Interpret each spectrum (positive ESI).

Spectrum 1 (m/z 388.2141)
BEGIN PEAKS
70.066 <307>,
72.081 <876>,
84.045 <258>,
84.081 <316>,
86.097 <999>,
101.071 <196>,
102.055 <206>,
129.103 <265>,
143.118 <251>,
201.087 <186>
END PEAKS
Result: Small ions: 129.103 C6H13N2O+, 102.055 C4H8NO2+, 101.071 C4H9N2O+, 86.097 C5H12N+, 84.081 C5H10N+, 84.045 C4H6NO+, 72.081 C4H10N+, 70.066 C4H8N+. Possible markers: 86.097 (leucine or isoleucine immonium), 84.081 (lysine or pipecolate immonium), 84.045 (glutamate or glutamine fragment). Retention time: 1.3 min.

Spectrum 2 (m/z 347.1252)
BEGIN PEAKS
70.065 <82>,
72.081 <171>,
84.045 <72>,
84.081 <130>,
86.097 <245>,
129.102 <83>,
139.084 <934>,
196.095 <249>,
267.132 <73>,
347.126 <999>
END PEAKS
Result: Small ions: 86.097 C5H12N+, 84.081 C5H10N+, 84.045 C4H6NO+, 72.081 C4H10N+, 70.065 C4H8N+. Possible markers: 86.097 (leucine or isoleucine immonium). Retention time: 1.3 min.

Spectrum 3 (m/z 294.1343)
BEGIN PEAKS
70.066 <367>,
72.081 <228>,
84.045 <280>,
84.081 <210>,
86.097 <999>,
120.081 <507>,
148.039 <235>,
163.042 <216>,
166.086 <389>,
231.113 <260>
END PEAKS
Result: Best ion formula, uncertain: C15H20NO5+. Class: Carboxylic acids and derivatives. This scan alone may not settle the call. Estimated probability 0.89. Retention time: 1.3 min.
Fragment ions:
- m/z 70.066 C4H8N+
- m/z 72.081 C4H10N+
- m/z 84.045 C4H6NO+
- m/z 84.081 C5H10N+
- m/z 86.097 C5H12N+
- m/z 120.081 C8H10N+
- m/z 148.039 C8H6NO2+
- m/z 166.086 C9H12NO2+

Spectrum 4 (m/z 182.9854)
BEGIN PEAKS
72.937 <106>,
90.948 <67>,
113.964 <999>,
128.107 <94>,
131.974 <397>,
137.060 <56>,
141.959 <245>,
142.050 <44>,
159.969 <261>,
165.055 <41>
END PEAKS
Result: Likely inorganic or metal-containing ion. Estimated probability 0.80. Retention time: 1.3 min.

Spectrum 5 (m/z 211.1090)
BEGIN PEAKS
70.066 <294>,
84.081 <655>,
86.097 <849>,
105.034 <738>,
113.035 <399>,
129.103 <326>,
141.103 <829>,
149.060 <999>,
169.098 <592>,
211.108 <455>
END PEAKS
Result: Best ion formula, uncertain: C10H15N2O3+. This scan alone may not settle the call. Estimated probability 0.57. Retention time: 1.3 min.
Fragment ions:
- m/z 70.066 C4H8N+
- m/z 84.081 C5H10N+
- m/z 86.097 C5H12N+
- m/z 105.034 C7H5O+
- m/z 113.035 C4H5N2O2+ loss of C6H10O
- m/z 129.103 C6H13N2O+ loss of C4H2O2
- m/z 141.103 C7H13N2O+ loss of C3H2O2
- m/z 149.060 C9H9O2+ loss of CH6N2O
- m/z 169.098 C8H13N2O2+ loss of C2H2O
- m/z 211.108 C10H15N2O3+ precursor

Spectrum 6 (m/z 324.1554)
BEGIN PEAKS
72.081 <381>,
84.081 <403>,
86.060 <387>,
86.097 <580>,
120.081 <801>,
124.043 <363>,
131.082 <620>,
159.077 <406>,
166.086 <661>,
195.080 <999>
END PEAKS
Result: Tentatively Gly-Thr-Phe, CC(O)C(NC(=O)CN)C(=O)NC(Cc1ccccc1)C(=O)O or a related isomer (C15H21N3O5, [M+H]+). Estimated probability 0.58. Retention time: 1.3 min.
Possible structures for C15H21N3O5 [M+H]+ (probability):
- 0.58 Gly-Thr-Phe, CC(O)C(NC(=O)CN)C(=O)NC(Cc1ccccc1)C(=O)O
- 0.05 Thr-Gly-Phe, CC(O)C(N)C(=O)NCC(=O)NC(Cc1ccccc1)C(=O)O
- 0.37 none of these
Fragment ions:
- m/z 72.081 C4H10N+
- m/z 84.081 C5H10N+
- m/z 86.060 C4H8NO+
- m/z 86.097 C5H12N+
- m/z 120.081 C8H10N+
- m/z 131.082 C5H11N2O2+
- m/z 159.077 C6H11N2O3+
- m/z 166.086 C9H12NO2+
- m/z 195.080 C14H11O+

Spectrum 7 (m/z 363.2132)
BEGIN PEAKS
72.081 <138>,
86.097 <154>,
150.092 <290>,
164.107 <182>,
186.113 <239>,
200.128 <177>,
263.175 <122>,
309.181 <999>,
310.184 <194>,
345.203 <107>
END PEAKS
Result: Ion C16H31N2O7+, likely [M+H]+ of C16H30N2O7; structure open. Estimated probability 0.74. Retention time: 1.3 min.
Fragment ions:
- m/z 72.081 C4H10N+
- m/z 86.097 C5H12N+
- m/z 150.092 C9H12NO+
- m/z 164.107 C10H14NO+
- m/z 186.113 C9H16NO3+
- m/z 200.128 C10H18NO3+
- m/z 263.175 C15H23N2O2+
- m/z 309.181 C16H25N2O4+ loss of 3 H2O
- m/z 345.203 C16H29N2O6+ loss of H2O

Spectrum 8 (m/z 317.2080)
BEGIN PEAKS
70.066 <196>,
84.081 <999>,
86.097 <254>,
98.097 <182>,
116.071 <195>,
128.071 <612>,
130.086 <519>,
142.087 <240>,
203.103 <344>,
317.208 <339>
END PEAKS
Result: Ion C15H29N2O5+, likely [M+H]+ of C15H28N2O5; structure open. Class: Carboxylic acids and derivatives. Estimated probability 0.85. Retention time: 1.4 min.
Fragment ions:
- m/z 70.066 C4H8N+
- m/z 84.081 C5H10N+
- m/z 86.097 C5H12N+
- m/z 98.097 C6H12N+
- m/z 116.071 C5H10NO2+
- m/z 128.071 C6H10NO2+
- m/z 130.086 C6H12NO2+
- m/z 142.087 C7H12NO2+
- m/z 203.103 C8H15N2O4+
- m/z 317.208 C15H29N2O5+ precursor

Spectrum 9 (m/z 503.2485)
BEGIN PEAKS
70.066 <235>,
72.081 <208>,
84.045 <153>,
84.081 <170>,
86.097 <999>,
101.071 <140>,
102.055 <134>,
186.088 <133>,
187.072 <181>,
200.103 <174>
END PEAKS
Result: Best ion formula, uncertain: C20H35N6O9+. This scan alone may not settle the call. Estimated probability 0.66. Retention time: 1.4 min.
Fragment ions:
- m/z 70.066 C4H8N+
- m/z 72.081 C4H10N+
- m/z 84.045 C4H6NO+
- m/z 84.081 C5H10N+
- m/z 86.097 C5H12N+
- m/z 101.071 C4H9N2O+
- m/z 102.055 C4H8NO2+
- m/z 186.088 C7H12N3O3+
- m/z 200.103 C8H14N3O3+

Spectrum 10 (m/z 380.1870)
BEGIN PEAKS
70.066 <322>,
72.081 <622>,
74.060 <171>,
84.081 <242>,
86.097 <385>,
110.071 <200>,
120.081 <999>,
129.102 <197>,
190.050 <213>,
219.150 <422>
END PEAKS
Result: Small ions: 120.081 C8H10N+, 86.097 C5H12N+, 84.081 C5H10N+, 74.060 C3H8NO+, 72.081 C4H10N+, 70.066 C4H8N+. Possible markers: 120.081 (phenylalanine immonium), 86.097 (leucine or isoleucine immonium), 84.081 (lysine or pipecolate immonium). Retention time: 1.4 min.

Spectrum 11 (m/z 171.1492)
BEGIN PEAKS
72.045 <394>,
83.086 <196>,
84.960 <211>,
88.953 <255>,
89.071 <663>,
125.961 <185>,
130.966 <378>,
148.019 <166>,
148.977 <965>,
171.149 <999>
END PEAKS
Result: Ion C9H19N2O+, likely [M+H]+ of C9H18N2O; structure open. Retention time: 1.4 min.

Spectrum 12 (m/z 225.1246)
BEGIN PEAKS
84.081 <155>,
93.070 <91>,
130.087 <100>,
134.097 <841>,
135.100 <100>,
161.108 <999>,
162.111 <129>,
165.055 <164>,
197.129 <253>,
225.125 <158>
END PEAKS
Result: Ion C11H17N2O3+, likely [M+H]+ of C11H16N2O3; structure open. Class: Carboxylic acids and derivatives. Estimated probability 0.81. Retention time: 1.4 min.
Possible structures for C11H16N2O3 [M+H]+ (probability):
- 0.20 2-amino-6-(2-formylpyrrol-1-yl)hexanoic acid, NC(CCCCn1cccc1C=O)C(=O)O
- 0.05 O=CNC(CCCCn1cccc1)C(=O)O (in silico)
- 0.75 none of these
Fragment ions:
- m/z 84.081 C5H10N+
- m/z 93.070 C7H9+
- m/z 130.087 C6H12NO2+ loss of C5H5NO
- m/z 134.097 C9H12N+ loss of C2H5NO3
- m/z 161.108 C10H13N2+ loss of CH2O2 + H2O
- m/z 165.055 C9H9O3+ loss of C2H8N2
- m/z 197.129 C10H17N2O2+ loss of CO
- m/z 225.125 C11H17N2O3+ precursor

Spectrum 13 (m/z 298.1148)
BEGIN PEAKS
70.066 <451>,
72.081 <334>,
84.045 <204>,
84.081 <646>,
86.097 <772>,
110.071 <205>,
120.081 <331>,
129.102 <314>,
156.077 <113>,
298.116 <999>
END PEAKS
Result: Best ion formula, uncertain: C14H17N3NaO3+. This ion alone may not settle the call. Estimated probability 0.58. Retention time: 1.4 min.
Fragment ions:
- m/z 70.066 C4H8N+
- m/z 72.081 C4H10N+
- m/z 84.045 C4H6NO+
- m/z 84.081 C5H10N+
- m/z 86.097 C5H12N+
- m/z 110.071 C5H8N3+
- m/z 120.081 C8H10N+
- m/z 129.102 C6H13N2O+
- m/z 156.077 C6H10N3O2+
- m/z 298.116 C14H17N3NaO3+ precursor

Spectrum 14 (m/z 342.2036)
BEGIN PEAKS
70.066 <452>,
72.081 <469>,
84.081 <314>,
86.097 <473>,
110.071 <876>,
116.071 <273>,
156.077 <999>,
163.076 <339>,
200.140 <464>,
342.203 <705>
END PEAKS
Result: Best ion formula, uncertain: C16H28N3O5+. Estimated probability 0.76. Retention time: 1.4 min.
Fragment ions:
- m/z 70.066 C4H8N+
- m/z 72.081 C4H10N+
- m/z 84.081 C5H10N+
- m/z 86.097 C5H12N+
- m/z 110.071 C5H8N3+
- m/z 116.071 C5H10NO2+
- m/z 156.077 C6H10N3O2+
- m/z 163.076 C10H11O2+
- m/z 200.140 C9H18N3O2+
- m/z 342.203 C16H28N3O5+ precursor

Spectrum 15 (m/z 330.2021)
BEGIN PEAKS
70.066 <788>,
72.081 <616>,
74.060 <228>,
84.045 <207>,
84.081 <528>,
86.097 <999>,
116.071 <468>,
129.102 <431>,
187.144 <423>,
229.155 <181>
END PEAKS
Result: Ion C15H28N3O5+, likely [M+H]+ of C15H27N3O5; structure open. Class: Carboxylic acids and derivatives. Estimated probability 0.97. Retention time: 1.4 min.
Possible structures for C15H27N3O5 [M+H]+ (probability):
- 0.10 Thr-Ile-Pro, CCC(C)C(NC(=O)C(N)C(C)O)C(=O)N1CCCC1C(=O)O
- 0.07 Thr-Leu-Pro, CC(C)CC(NC(=O)C(N)C(C)O)C(=O)N1CCCC1C(=O)O
- 0.83 none of these
Fragment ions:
- m/z 70.066 C4H8N+
- m/z 72.081 C4H10N+
- m/z 74.060 C3H8NO+
- m/z 84.045 C4H6NO+
- m/z 84.081 C5H10N+
- m/z 86.097 C5H12N+
- m/z 116.071 C5H10NO2+
- m/z 129.102 C6H13N2O+
- m/z 187.144 C9H19N2O2+
- m/z 229.155 C11H21N2O3+

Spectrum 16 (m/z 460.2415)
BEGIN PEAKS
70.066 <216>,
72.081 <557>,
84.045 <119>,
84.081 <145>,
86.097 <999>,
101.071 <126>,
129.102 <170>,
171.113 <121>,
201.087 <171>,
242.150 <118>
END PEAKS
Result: Ion C19H34N5O8+, likely [M+H]+ of C19H33N5O8; structure open. Estimated probability 0.84. Retention time: 1.4 min.
Fragment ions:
- m/z 70.066 C4H8N+
- m/z 72.081 C4H10N+
- m/z 84.045 C4H6NO+
- m/z 84.081 C5H10N+
- m/z 86.097 C5H12N+
- m/z 101.071 C4H9N2O+
- m/z 129.102 C6H13N2O+
- m/z 171.113 C8H15N2O2+
- m/z 201.087 C8H13N2O4+
- m/z 242.150 C11H20N3O3+

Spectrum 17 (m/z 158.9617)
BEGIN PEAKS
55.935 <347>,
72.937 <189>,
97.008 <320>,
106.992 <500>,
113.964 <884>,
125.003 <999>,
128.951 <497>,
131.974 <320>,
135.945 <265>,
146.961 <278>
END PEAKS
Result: Likely inorganic or metal-containing ion. Estimated probability 0.80. Retention time: 1.4 min.

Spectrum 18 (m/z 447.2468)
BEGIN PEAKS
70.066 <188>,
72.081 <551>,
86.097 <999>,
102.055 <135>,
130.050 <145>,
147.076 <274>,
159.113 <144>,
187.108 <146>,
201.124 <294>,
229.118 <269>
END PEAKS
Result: Ion C19H35N4O8+, likely [M+H]+ of C19H34N4O8; structure open. This scan alone may not settle the call. Estimated probability 0.79. Retention time: 1.4 min.
Possible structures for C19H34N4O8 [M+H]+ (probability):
- 0.10 CCC(C)C(N)C(=O)NC(C(=O)NC(C(=O)NC(CC(=O)O)C(=O)O)C(C)C)C(C)O (in silico)
- 0.90 none of these
Fragment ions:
- m/z 70.066 C4H8N+
- m/z 72.081 C4H10N+
- m/z 86.097 C5H12N+
- m/z 102.055 C4H8NO2+
- m/z 130.050 C5H8NO3+
- m/z 147.076 C5H11N2O3+
- m/z 159.113 C7H15N2O2+
- m/z 187.108 C8H15N2O3+
- m/z 201.124 C9H17N2O3+
- m/z 229.118 C10H17N2O4+

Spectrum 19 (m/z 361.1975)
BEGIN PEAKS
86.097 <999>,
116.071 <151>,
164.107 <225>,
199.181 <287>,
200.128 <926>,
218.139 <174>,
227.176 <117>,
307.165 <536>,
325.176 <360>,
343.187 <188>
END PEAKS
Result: Ion C16H29N2O7+, likely [M+H]+ of C16H28N2O7; structure open. Class: Carboxylic acids and derivatives. Estimated probability 0.90. Retention time: 1.4 min.
Fragment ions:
- m/z 86.097 C5H12N+
- m/z 116.071 C5H10NO2+
- m/z 164.107 C10H14NO+
- m/z 199.181 C11H23N2O+
- m/z 200.128 C10H18NO3+
- m/z 218.139 C10H20NO4+
- m/z 227.176 C12H23N2O2+
- m/z 307.165 C16H23N2O4+ loss of 3 H2O
- m/z 325.176 C16H25N2O5+ loss of 2 H2O
- m/z 343.187 C16H27N2O6+ loss of H2O

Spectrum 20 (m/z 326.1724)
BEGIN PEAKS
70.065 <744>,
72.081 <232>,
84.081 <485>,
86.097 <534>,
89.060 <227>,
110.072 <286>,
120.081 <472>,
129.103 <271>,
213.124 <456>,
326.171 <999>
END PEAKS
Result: Ion C15H24N3O5+, likely [M+H]+ of C15H23N3O5; structure open. Estimated probability 0.76. Retention time: 1.4 min.
Fragment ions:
- m/z 70.065 C4H8N+
- m/z 72.081 C4H10N+
- m/z 84.081 C5H10N+
- m/z 86.097 C5H12N+
- m/z 89.060 C4H9O2+
- m/z 110.072 C5H8N3+
- m/z 120.081 C8H10N+
- m/z 129.103 C6H13N2O+
- m/z 213.124 C10H17N2O3+
- m/z 326.171 C15H24N3O5+ precursor

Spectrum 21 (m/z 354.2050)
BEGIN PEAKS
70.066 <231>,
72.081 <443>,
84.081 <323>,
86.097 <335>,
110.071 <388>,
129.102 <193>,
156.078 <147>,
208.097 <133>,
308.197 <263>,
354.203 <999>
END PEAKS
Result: Ion C17H28N3O5+, likely [M+H]+ of C17H27N3O5; structure open. Estimated probability 0.72. Retention time: 1.5 min.
Fragment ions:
- m/z 70.066 C4H8N+
- m/z 72.081 C4H10N+
- m/z 84.081 C5H10N+
- m/z 86.097 C5H12N+
- m/z 110.071 C5H8N3+
- m/z 129.102 C6H13N2O+
- m/z 156.078 C6H10N3O2+
- m/z 208.097 C11H14NO3+
- m/z 308.197 C16H26N3O3+ loss of CH2O2
- m/z 354.203 C17H28N3O5+ precursor

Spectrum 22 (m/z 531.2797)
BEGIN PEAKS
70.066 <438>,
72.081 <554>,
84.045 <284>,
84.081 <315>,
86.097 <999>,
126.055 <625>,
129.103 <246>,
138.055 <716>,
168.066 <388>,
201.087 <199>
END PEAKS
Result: Ion C22H39N6O9+, likely [M+H]+ of C22H38N6O9; structure open. Class: Polypeptides. This scan alone may not settle the call. Estimated probability 0.83. Retention time: 1.5 min.
Fragment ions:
- m/z 70.066 C4H8N+
- m/z 72.081 C4H10N+
- m/z 84.045 C4H6NO+
- m/z 84.081 C5H10N+
- m/z 86.097 C5H12N+
- m/z 126.055 C6H8NO2+
- m/z 129.103 C6H13N2O+
- m/z 138.055 C7H8NO2+
- m/z 168.066 C8H10NO3+

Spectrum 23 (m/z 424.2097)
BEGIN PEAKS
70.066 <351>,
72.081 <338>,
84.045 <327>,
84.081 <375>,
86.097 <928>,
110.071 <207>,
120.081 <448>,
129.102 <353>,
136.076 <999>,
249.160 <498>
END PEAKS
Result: Tentatively Tyr-Leu-Glu, CC(C)CC(NC(=O)C(N)Cc1ccc(O)cc1)C(=O)NC(CCC(=O)O)C(=O)O or a related isomer (C20H29N3O7, [M+H]+). Class: Polypeptides. Estimated probability 0.52. Retention time: 1.5 min.
Possible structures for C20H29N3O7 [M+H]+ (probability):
- 0.10 Tyr-Leu-Glu, CC(C)CC(NC(=O)C(N)Cc1ccc(O)cc1)C(=O)NC(CCC(=O)O)C(=O)O
- 0.04 Leu-Tyr-Glu, CC(C)CC(N)C(=O)NC(Cc1ccc(O)cc1)C(=O)NC(CCC(=O)O)C(=O)O
- 0.04 Tyr-Ile-Glu, CCC(C)C(NC(=O)C(N)Cc1ccc(O)cc1)C(=O)NC(CCC(=O)O)C(=O)O
- 0.82 none of these
Fragment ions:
- m/z 70.066 C4H8N+
- m/z 72.081 C4H10N+
- m/z 84.045 C4H6NO+
- m/z 84.081 C5H10N+
- m/z 86.097 C5H12N+
- m/z 110.071 C5H8N3+
- m/z 120.081 C8H10N+
- m/z 129.102 C6H13N2O+
- m/z 136.076 C8H10NO+
- m/z 249.160 C14H21N2O2+

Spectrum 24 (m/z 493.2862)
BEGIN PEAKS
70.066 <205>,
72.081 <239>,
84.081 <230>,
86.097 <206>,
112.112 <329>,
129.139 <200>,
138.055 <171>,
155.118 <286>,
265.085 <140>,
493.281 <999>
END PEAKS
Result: Small ions: 129.139 C7H17N2+, 112.112 C7H14N+, 86.097 C5H12N+, 84.081 C5H10N+, 72.081 C4H10N+, 70.066 C4H8N+. Possible markers: 86.097 (leucine or isoleucine immonium), 84.081 (lysine or pipecolate immonium), 70.066 (proline immonium). Candidate ion formulas, none certain: C21H41N4O9+ (score 0.43, explains 96%); C25H41N4O4S+ (score 0.09, explains 100%). Retention time: 1.5 min.

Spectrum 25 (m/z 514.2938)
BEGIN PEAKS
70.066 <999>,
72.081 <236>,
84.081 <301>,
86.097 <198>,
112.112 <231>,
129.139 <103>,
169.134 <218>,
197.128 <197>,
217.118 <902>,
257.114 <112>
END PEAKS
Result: Small ions: 129.139 C7H17N2+, 112.112 C7H14N+, 86.097 C5H12N+, 84.081 C5H10N+, 72.081 C4H10N+, 70.066 C4H8N+. Possible markers: 86.097 (leucine or isoleucine immonium), 84.081 (lysine or pipecolate immonium), 70.066 (proline immonium). Retention time: 1.5 min.

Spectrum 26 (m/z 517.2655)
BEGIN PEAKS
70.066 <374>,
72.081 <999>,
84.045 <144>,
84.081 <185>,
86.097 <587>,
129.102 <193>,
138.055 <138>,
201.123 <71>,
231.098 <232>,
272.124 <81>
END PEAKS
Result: Small ions: 86.097 C5H12N+, 84.081 C5H10N+, 84.045 C4H6NO+, 72.081 C4H10N+, 70.066 C4H8N+. Possible markers: 86.097 (leucine or isoleucine immonium), 84.081 (lysine or pipecolate immonium), 70.066 (proline immonium). Retention time: 1.5 min.

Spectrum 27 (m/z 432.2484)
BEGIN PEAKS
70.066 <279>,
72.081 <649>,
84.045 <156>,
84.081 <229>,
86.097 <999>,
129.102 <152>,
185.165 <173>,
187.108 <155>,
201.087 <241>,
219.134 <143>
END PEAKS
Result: Small ions: 86.097 C5H12N+, 84.081 C5H10N+, 84.045 C4H6NO+, 72.081 C4H10N+, 70.066 C4H8N+. Possible markers: 86.097 (leucine or isoleucine immonium), 84.081 (lysine or pipecolate immonium), 84.045 (glutamate or glutamine fragment). Candidate ion formulas, none certain: C23H34N3O5+ (score 0.10, explains 100%). Retention time: 1.5 min.

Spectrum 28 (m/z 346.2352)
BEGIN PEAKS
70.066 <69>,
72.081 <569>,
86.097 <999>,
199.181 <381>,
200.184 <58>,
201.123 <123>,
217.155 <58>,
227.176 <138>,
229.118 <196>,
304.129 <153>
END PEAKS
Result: Tentatively Leu-Thr-Ile, CCC(C)C(NC(=O)C(NC(=O)C(N)CC(C)C)C(C)O)C(=O)O or a related isomer (C16H31N3O5, [M+H]+). Class: Polypeptides. Estimated probability 0.51. Retention time: 1.5 min.
Fragment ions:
- m/z 70.066 C4H8N+
- m/z 72.081 C4H10N+
- m/z 86.097 C5H12N+
- m/z 199.181 C11H23N2O+
- m/z 201.123 C9H17N2O3+
- m/z 217.155 C10H21N2O3+
- m/z 227.176 C12H23N2O2+
- m/z 229.118 C10H17N2O4+

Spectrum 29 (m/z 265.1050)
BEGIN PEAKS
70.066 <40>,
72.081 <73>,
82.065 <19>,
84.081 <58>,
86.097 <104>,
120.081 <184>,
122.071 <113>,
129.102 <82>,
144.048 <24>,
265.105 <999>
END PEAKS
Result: Small ions: 120.081 C8H10N+, 86.097 C5H12N+, 84.081 C5H10N+, 82.065 C5H8N+, 72.081 C4H10N+, 70.066 C4H8N+. Possible markers: 120.081 (phenylalanine immonium), 86.097 (leucine or isoleucine immonium), 84.081 (lysine or pipecolate immonium). Retention time: 1.5 min.

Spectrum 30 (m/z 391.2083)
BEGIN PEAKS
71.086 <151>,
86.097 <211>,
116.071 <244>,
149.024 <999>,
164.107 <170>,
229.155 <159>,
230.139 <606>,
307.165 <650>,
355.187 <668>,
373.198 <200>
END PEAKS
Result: Ion C17H31N2O8+, likely [M+H]+ of C17H30N2O8; structure open. Class: Carboxylic acids and derivatives. This scan alone may not settle the call. Estimated probability 0.91. Retention time: 1.5 min.
Possible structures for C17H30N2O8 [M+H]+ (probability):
- 0.13 CC(C)CC(NCC(=O)C(O)C(O)C(O)CO)C(=O)N1CCCC1C(=O)O (in silico)
- 0.87 none of these
Fragment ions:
- m/z 71.086 C5H11+
- m/z 86.097 C5H12N+
- m/z 116.071 C5H10NO2+
- m/z 149.024 C8H5O3+
- m/z 164.107 C10H14NO+
- m/z 229.155 C11H21N2O3+
- m/z 230.139 C11H20NO4+
- m/z 307.165 C16H23N2O4+ loss of CH8O4
- m/z 355.187 C17H27N2O6+ loss of 2 H2O
- m/z 373.198 C17H29N2O7+ loss of H2O

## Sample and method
Organism: Mus musculus
MS platform: Q Exactive
Run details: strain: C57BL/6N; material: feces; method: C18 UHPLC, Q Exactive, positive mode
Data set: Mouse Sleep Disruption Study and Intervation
